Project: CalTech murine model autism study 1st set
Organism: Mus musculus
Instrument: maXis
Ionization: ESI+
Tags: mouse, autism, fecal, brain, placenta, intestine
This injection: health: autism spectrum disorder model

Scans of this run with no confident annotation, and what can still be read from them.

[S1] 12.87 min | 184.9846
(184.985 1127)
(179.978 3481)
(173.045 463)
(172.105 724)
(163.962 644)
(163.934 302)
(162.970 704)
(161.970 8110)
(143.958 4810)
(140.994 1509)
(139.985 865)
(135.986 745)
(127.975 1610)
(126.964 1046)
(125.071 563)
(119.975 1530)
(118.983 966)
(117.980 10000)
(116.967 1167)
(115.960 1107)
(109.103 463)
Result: Reads as inorganic or metal-containing ion.

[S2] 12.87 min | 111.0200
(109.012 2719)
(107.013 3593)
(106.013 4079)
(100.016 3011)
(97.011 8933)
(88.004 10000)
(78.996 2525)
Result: Best ion formula, uncertain: C2H8O3P+. This scan alone may not settle the call. Much of the strong signal is not assigned to this ion.

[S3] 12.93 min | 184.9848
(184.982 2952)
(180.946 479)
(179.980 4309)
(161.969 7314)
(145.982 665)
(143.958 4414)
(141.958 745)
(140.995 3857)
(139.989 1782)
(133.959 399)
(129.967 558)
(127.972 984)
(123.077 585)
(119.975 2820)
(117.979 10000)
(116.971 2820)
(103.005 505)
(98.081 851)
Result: Reads as inorganic or metal-containing ion.

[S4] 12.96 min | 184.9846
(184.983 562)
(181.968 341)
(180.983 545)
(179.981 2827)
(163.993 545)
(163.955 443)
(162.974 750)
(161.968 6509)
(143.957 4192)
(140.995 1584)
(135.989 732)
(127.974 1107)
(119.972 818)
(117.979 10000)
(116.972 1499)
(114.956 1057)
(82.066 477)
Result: Reads as inorganic or metal-containing ion.

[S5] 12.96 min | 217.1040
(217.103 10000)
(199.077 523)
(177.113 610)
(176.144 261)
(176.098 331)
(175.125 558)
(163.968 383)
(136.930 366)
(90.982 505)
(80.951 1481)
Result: Reads as inorganic or metal-containing ion. This scan alone may not settle the call.

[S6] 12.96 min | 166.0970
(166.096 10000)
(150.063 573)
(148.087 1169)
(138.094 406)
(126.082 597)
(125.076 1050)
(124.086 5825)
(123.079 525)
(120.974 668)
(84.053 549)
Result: C8H12N3O+; most likely C8H11N3O as [M+H]+. No structure assigned. This scan alone may not settle the call.
Ranked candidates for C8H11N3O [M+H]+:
  N-(4,6-dimethylpyrimidin-2-yl)acetamide, CC(=O)Nc1nc(C)cc(C)n1, p=0.28
  N-(2,4-diaminophenyl)acetamide, CC(=O)Nc1ccc(N)cc1N, p=0.04
  other, p=0.68
Fragment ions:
  m/z 124.086 C6H10N3+ (loss of C2H2O)
  m/z 148.087 C8H10N3+ (loss of H2O)
  m/z 166.096 C8H12N3O+ (precursor)

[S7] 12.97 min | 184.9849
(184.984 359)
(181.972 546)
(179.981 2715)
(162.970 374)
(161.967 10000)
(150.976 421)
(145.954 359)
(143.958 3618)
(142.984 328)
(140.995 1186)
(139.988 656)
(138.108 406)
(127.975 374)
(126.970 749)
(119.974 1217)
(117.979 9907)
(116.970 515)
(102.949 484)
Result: Reads as inorganic or metal-containing ion.

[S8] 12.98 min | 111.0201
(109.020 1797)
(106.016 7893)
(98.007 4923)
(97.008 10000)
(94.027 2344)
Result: C2H8O3P+; most likely C2H7O3P as [M+H]+. No structure assigned.

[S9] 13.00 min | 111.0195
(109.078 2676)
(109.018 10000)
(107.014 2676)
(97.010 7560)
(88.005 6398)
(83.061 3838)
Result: Composition C2H8O3P+; not identified further. This scan alone may not settle the call.

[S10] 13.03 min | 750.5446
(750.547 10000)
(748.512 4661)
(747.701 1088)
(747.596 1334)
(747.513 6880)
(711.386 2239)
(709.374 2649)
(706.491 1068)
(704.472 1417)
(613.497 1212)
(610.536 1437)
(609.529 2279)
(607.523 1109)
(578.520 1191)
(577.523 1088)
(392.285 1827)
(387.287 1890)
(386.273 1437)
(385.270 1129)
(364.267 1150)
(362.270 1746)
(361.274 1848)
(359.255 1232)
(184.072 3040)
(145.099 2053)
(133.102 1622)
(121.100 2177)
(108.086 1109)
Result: Best ion formula, uncertain: C43H77NO7P+.

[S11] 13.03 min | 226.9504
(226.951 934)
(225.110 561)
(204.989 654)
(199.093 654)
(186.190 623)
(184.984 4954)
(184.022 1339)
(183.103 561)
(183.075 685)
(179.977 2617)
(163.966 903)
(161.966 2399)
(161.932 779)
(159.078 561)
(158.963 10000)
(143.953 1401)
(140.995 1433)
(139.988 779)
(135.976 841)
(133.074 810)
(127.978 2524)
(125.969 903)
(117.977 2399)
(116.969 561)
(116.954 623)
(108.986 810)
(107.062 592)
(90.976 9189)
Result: Reads as inorganic or metal-containing ion.

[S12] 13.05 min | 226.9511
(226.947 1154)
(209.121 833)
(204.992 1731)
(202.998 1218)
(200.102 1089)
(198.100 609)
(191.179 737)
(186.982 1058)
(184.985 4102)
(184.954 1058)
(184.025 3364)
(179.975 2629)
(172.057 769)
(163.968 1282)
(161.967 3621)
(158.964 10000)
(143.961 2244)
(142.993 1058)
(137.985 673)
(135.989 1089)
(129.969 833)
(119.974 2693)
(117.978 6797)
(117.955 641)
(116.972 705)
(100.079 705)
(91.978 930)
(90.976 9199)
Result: Reads as inorganic or metal-containing ion. This scan alone may not settle the call.

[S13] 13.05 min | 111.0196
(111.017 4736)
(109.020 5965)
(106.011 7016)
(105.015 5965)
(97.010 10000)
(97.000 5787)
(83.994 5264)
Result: Composition C2H8O3P+; not identified further. This scan alone may not settle the call.

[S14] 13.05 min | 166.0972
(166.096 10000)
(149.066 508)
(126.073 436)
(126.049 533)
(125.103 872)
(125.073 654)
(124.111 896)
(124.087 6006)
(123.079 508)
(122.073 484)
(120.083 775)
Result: C8H12N3O+; most likely C8H11N3O as [M+H]+. No structure assigned.
Ranked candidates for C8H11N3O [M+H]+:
  CC(=O)Nc1cc(C)cc(N)n1 (in silico), p=0.05
  CC(=O)Nc1nc(N)ccc1C (in silico), p=0.03
  CC(=O)Nc1ccc(C)c(N)n1 (in silico), p=0.03
  other, p=0.89
Fragment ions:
  m/z 124.087 C6H10N3+ (loss of C2H2O)
  m/z 166.096 C8H12N3O+ (precursor)

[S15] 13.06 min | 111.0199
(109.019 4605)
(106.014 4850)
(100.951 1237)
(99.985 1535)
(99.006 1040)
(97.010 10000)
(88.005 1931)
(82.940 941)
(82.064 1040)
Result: Composition C2H8O3P+; not identified further. This scan alone may not settle the call.

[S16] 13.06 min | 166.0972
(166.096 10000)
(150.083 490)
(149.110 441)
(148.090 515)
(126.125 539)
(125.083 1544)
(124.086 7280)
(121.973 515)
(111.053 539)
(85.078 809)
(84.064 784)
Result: C8H12N3O+; most likely C8H11N3O as [M+H]+. No structure assigned. This scan alone may not settle the call.
Ranked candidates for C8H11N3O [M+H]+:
  N-(4,6-dimethylpyrimidin-2-yl)acetamide, CC(=O)Nc1nc(C)cc(C)n1, p=0.10
  other, p=0.90
Fragment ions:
  m/z 124.086 C6H10N3+ (loss of C2H2O)
  m/z 166.096 C8H12N3O+ (precursor)

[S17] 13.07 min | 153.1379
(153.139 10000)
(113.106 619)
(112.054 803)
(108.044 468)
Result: Best ion formula, uncertain: C9H17N2+.

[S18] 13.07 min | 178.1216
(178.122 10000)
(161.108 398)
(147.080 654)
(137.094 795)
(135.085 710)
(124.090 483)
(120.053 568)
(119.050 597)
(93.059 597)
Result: Composition C11H16NO+; not identified further. This scan alone may not settle the call.

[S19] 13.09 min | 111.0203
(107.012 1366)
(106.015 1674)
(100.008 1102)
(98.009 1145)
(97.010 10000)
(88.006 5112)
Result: Best ion formula, uncertain: C2H8O3P+. This scan alone may not settle the call.
